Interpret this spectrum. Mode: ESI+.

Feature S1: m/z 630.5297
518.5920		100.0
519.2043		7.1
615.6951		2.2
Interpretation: Likely inorganic or metal-containing ion. This scan alone may not settle the call. Estimated probability 0.78. It comes off at 34.2 min.

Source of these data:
Species: Homo sapiens
Mass spectrometer: LTQ Orbitrap Velos
Preparation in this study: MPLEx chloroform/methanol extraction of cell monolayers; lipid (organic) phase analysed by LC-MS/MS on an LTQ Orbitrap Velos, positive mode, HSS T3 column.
Material: primary human airway epithelial cells
Method: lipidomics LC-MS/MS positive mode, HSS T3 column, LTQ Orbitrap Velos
Treatment: icMERS-CoV infection
Time: 24 h
Project: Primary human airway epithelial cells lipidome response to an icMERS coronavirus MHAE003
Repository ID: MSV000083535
